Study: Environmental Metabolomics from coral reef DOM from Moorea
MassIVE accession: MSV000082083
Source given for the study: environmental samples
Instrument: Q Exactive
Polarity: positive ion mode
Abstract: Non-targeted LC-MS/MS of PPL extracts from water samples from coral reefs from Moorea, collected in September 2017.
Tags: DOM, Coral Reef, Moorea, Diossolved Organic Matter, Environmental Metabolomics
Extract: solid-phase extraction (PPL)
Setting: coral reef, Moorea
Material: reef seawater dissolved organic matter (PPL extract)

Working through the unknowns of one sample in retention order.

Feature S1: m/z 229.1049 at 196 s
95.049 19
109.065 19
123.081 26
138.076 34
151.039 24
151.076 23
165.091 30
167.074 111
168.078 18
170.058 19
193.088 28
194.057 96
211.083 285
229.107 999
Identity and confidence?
No formula scored well. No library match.

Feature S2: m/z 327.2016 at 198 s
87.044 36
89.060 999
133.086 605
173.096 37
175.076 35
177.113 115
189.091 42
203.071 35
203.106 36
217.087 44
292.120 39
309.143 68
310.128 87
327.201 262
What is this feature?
Fragments with one fitting formula: 133.086 C6H13O3+, 89.060 C4H9O2+. No formula scored well. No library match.

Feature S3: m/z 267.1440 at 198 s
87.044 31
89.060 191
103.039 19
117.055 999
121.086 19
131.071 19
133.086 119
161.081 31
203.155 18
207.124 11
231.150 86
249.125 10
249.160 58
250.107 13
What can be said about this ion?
Fragments with one fitting formula: 133.086 C6H13O3+, 117.055 C5H9O3+, 89.060 C4H9O2+. No formula scored well. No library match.

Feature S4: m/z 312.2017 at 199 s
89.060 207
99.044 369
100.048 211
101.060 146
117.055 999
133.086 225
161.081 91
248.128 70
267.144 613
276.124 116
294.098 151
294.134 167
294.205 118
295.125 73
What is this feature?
Fragments with one fitting formula: 133.086 C6H13O3+, 101.060 C5H9O2+, 99.044 C5H7O2+, 89.060 C4H9O2+. No formula scored well. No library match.

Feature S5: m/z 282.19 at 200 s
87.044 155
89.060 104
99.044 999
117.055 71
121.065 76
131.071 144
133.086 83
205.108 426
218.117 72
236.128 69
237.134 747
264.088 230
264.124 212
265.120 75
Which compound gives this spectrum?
Fragments with one fitting formula: 133.086 C6H13O3+, 121.065 C8H9O+, 89.060 C4H9O2+. No formula scored well. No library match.

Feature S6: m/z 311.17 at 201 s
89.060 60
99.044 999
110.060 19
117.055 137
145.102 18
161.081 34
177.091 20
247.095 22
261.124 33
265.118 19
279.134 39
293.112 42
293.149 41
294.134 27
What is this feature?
Fragments with one fitting formula: 117.055 C5H9O3+, 99.044 C5H7O2+, 89.060 C4H9O2+. No formula scored well. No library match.

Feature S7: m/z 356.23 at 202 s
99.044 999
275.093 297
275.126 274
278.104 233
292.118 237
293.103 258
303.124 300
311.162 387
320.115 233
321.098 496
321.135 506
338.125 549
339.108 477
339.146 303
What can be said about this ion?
Fragments with one fitting formula: 99.044 C5H7O2+. No formula scored well. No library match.

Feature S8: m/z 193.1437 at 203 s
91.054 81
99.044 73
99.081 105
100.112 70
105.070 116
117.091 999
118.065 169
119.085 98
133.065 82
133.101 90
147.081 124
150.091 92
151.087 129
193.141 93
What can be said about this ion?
Fragments with one fitting formula: 118.065 C8H8N+, 117.091 C6H13O2+, 100.112 C6H14N+. No formula scored well. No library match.
